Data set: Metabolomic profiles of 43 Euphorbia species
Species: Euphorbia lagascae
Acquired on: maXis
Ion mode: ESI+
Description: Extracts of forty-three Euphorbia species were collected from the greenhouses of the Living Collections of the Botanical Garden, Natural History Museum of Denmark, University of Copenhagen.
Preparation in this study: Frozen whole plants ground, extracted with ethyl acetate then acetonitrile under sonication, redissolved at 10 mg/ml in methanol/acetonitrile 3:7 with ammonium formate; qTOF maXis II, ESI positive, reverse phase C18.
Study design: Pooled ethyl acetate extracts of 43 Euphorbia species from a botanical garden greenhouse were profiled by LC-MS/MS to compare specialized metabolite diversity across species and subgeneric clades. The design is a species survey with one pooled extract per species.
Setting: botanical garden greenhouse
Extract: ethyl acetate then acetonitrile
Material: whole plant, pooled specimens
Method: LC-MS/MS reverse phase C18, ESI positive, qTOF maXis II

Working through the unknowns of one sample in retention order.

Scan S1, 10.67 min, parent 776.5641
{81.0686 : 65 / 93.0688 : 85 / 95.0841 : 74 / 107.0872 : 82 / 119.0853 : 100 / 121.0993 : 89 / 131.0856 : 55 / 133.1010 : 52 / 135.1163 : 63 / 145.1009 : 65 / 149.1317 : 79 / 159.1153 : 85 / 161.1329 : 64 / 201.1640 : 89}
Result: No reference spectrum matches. Formula: undetermined. By mass alone: 159.1153 C12H15+, 145.1009 C11H13+, 119.0853 C9H11+, 95.0841 C7H11+, 93.0688 C7H9+, 81.0686 C6H9+.

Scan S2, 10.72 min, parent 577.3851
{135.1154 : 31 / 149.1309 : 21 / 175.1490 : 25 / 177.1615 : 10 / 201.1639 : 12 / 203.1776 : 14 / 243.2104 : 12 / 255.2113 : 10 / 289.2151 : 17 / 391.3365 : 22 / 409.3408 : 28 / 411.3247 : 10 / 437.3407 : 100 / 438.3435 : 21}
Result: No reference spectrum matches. Formula: undetermined.

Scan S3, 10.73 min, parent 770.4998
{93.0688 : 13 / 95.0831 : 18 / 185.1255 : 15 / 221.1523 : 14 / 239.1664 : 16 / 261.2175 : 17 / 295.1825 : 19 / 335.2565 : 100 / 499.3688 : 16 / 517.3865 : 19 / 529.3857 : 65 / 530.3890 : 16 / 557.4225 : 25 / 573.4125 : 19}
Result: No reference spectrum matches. Formula: undetermined. By mass alone: 93.0688 C7H9+.

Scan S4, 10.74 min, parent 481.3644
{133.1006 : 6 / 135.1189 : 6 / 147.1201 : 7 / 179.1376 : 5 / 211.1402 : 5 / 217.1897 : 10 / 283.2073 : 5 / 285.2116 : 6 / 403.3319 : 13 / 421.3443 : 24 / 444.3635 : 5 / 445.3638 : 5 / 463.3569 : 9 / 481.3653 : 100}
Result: Ion formula probably C32H49O3+. This scan alone may not settle the call.

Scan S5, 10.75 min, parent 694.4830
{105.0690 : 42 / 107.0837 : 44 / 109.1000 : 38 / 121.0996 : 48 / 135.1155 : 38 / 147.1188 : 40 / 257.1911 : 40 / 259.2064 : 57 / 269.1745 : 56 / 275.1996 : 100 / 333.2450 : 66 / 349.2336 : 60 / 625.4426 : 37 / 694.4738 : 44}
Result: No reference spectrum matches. Formula: undetermined. By mass alone: 109.1000 C8H13+, 105.0690 C8H9+.

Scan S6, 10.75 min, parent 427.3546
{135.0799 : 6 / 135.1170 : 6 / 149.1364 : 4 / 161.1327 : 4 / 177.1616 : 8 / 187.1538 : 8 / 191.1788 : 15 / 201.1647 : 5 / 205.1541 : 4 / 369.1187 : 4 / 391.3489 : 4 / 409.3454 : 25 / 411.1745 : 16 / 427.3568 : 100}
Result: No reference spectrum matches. Formula: undetermined. By mass alone: 135.0799 C9H11O+.

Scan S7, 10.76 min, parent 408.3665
{85.0995 : 6 "C6H13+" / 89.0600 : 21 / 107.0702 : 6 "C4H11O3+" / 133.0878 : 13 / 141.1655 : 4 / 177.1109 : 8 / 191.1757 : 4 / 195.1216 : 56 "C8H19O5+" / 196.1240 : 4 / 197.2286 : 3 / 285.2774 : 6 / 391.3386 : 100 "C22H47O5+ (NH3 lost)" / 392.3458 : 22 / 408.3669 : 4 "C22H50NO5+ (precursor)"}
Result: Tentatively 2-[2-[2-(2-tetradecoxyethoxy)ethoxy]ethoxy]ethanol, CCCCCCCCCCCCCCOCCOCCOCCOCCO or a related isomer (C22H46O5, [M+NH4]+).
Possible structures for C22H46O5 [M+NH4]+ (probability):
2-[2-[2-(2-tetradecoxyethoxy)ethoxy]ethoxy]ethanol, CCCCCCCCCCCCCCOCCOCCOCCOCCO (0.60)
other (0.40)

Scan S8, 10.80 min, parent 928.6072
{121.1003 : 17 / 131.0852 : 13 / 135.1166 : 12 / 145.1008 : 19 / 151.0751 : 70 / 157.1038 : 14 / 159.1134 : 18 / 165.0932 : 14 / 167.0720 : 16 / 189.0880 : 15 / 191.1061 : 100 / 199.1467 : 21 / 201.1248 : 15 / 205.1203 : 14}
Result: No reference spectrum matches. Formula: undetermined. By mass alone: 145.1008 C11H13+, 131.0852 C10H11+.

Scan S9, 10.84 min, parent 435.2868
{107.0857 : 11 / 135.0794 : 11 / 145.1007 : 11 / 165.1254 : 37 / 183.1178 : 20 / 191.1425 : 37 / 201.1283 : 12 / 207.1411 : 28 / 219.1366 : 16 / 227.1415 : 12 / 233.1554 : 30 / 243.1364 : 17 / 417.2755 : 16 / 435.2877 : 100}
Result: Ion formula probably C29H39O3+.

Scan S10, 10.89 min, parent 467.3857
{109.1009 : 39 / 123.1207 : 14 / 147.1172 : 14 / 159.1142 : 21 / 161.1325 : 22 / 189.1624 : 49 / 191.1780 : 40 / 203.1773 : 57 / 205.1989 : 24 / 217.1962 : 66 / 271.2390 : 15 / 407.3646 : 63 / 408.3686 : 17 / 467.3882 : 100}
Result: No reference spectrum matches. Formula: undetermined. Mass differences fit C2H4O2 to 407.3646. By mass alone: 109.1009 C8H13+.

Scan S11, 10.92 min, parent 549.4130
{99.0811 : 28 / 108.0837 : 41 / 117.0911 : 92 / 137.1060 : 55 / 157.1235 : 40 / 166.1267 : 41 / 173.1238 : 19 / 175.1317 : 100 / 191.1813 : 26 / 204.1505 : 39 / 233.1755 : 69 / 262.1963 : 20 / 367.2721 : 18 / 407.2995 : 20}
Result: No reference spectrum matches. Formula: undetermined. By mass alone: 137.1060 C8H13N2+.

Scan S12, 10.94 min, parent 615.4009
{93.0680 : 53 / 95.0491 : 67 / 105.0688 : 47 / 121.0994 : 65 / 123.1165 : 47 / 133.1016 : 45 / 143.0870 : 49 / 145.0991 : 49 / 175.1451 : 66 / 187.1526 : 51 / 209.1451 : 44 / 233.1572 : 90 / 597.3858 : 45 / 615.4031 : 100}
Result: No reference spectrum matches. Formula: undetermined. Mass differences fit H2O to 597.3858. By mass alone: 123.1165 C9H15+, 105.0688 C8H9+, 95.0491 C6H7O+.

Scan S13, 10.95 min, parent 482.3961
{95.0868 : 5 / 109.0998 : 9 "C8H13+" / 121.1011 : 5 / 133.0989 : 5 / 135.1160 : 8 / 175.1473 : 8 "C13H19+" / 177.1617 : 7 "C13H21+" / 189.1650 : 7 / 191.1795 : 10 / 203.1821 : 11 / 217.1941 : 14 "C16H25+" / 423.3599 : 62 "C30H47O+ (C2H5NO lost)" / 424.3610 : 14 / 482.3959 : 100 "C32H52NO2+ (precursor)"}
Result: Ion formula probably C32H52NO2+. This ion alone may not settle the call.

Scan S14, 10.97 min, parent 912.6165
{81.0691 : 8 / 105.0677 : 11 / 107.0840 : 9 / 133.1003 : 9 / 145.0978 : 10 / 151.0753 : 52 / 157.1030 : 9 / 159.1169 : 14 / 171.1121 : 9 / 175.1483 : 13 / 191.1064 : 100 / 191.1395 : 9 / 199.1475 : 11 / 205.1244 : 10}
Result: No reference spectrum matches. Formula: undetermined. By mass alone: 107.0840 C8H11+, 81.0691 C6H9+.

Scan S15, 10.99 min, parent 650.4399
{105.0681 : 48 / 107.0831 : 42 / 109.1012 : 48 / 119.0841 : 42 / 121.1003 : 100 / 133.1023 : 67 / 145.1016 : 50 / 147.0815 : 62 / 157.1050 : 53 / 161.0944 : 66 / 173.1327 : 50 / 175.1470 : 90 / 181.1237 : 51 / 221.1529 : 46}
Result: Ion formula probably C40H60NO6+.

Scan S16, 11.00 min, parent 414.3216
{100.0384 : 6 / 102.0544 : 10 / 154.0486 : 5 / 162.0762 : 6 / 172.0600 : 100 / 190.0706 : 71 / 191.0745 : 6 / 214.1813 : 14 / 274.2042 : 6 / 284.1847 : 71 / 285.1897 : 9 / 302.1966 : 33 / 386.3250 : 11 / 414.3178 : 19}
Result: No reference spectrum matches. Formula: undetermined. Mass differences fit CO to 386.3250. By mass alone: 102.0544 C4H8NO2+, 100.0384 C4H6NO2+.

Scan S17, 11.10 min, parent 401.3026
{95.0840 : 12 "C7H11+" / 109.1015 : 7 / 149.0964 : 8 / 149.1293 : 4 / 151.0793 : 7 / 163.1095 : 10 "C11H15O+" / 165.0900 : 62 "C10H13O2+" / 166.0920 : 5 / 177.0917 : 7 / 205.1216 : 6 "C13H17O2+" / 219.1384 : 5 / 373.2754 : 4 / 383.2956 : 4 / 401.3036 : 100 "C26H41O3+ (precursor)"}
Result: Ion formula probably C26H41O3+.
Possible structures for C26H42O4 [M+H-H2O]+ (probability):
11'-Carboxy-alpha-chromanol, Cc1c(C)c2c(c(C)c1O)CCC(C)(CCCC(C)CCCC(C)CCC(=O)O)O2 (0.29)
other (0.71)

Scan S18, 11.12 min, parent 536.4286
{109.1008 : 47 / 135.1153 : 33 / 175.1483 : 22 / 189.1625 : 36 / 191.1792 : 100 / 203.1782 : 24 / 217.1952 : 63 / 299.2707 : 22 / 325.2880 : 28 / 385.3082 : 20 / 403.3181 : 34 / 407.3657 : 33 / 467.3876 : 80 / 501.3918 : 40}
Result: The ion is C32H58NO5+.

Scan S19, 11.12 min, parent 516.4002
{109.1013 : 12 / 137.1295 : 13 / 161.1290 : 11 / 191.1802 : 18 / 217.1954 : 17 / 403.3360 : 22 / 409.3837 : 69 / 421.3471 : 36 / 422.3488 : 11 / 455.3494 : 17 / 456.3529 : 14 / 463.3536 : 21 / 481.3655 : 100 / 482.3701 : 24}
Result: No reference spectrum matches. Formula: undetermined.

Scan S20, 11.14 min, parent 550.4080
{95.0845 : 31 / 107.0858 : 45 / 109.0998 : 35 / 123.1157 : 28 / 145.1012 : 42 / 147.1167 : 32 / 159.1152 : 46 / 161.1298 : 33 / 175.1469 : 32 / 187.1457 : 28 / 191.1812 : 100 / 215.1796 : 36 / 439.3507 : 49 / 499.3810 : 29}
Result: The ion is C32H56NO6+.

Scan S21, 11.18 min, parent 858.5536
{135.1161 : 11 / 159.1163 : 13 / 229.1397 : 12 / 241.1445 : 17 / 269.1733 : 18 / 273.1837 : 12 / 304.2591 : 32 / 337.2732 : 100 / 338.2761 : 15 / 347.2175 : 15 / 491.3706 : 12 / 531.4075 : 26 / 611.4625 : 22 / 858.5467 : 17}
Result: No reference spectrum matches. Formula: undetermined. By mass alone: 159.1163 C12H15+.

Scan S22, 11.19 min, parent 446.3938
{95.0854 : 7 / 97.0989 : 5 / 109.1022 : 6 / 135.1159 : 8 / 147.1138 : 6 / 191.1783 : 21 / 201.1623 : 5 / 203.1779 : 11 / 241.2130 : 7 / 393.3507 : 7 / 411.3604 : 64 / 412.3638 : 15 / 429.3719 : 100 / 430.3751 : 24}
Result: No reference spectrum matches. Formula: undetermined. By mass alone: 95.0854 C7H11+.

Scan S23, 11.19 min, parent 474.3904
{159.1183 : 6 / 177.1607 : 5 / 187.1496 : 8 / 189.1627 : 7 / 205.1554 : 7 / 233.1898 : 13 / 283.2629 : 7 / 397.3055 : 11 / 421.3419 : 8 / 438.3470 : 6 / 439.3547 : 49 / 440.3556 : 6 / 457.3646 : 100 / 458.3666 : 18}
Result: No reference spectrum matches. Formula candidates: C30H52NO3+ (score 0.81, explains 47%). Under C30H52NO3+: fragment formulas: 457.3646 C30H49O3+, 439.3547 C30H47O2+, 421.3419 C30H45O+, 397.3055 C27H41O2+, 189.1627 C14H21+.

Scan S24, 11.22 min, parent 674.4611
{267.1221 : 58 "C14H19O5+" / 323.1862 : 75 "C21H25NO2+•" / 324.1870 : 9 / 379.2479 : 8 / 415.1729 : 16 / 433.1840 : 57 "C23H29O8+" / 471.2372 : 23 / 489.2470 : 76 "C27H37O8+" / 490.2488 : 12 / 527.2972 : 39 / 528.3010 : 9 / 545.3102 : 100 / 546.3124 : 16 / 601.3722 : 15 "C35H53O8+ (C4H11N lost)"}
Result: The ion is C39H64NO8+.

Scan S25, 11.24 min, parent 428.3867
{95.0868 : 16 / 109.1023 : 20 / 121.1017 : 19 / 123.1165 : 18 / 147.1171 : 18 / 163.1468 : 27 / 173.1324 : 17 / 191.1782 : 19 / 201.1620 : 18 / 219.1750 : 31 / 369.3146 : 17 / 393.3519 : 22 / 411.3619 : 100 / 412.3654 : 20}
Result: Ion formula probably C29H50NO+. This ion alone may not settle the call.

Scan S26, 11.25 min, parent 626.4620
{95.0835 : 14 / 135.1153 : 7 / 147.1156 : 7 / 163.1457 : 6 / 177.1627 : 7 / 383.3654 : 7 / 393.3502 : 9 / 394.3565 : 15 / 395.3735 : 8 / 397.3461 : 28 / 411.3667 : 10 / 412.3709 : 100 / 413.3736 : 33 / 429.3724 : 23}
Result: C35H64NO8+; most likely C35H60O8 as [M+NH4]+. No structure assigned.

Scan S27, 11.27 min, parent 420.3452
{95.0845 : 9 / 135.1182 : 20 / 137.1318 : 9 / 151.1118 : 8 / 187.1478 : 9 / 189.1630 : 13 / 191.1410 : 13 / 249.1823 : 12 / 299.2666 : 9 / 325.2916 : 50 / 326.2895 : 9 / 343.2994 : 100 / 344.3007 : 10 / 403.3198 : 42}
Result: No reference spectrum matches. Formula: undetermined. By mass alone: 137.1318 C10H17+, 95.0845 C7H11+.

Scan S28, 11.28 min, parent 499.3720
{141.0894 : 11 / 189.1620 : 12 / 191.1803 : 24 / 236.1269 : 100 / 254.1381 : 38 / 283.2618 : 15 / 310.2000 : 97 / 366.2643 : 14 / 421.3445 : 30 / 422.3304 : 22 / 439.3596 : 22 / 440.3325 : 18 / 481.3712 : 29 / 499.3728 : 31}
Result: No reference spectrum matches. Formula candidates: C27H51N2O6+ (score 0.76, explains 70%). If right, neutral C27H47NO6, [M+NH4]+. Under C27H51N2O6+: fragment formulas: 440.3325 C25H46NO5+, 310.2000 C17H28NO4+, 283.2618 C18H35O2+, 254.1381 C13H20NO4+, 236.1269 C13H18NO3+, 189.1620 C14H21+, 141.0894 C8H13O2+.

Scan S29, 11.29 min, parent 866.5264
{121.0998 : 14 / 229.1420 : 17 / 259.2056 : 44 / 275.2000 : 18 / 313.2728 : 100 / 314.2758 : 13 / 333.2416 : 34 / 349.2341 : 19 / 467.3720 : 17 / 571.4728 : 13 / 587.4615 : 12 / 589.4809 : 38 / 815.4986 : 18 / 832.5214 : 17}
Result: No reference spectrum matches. Formula: undetermined.
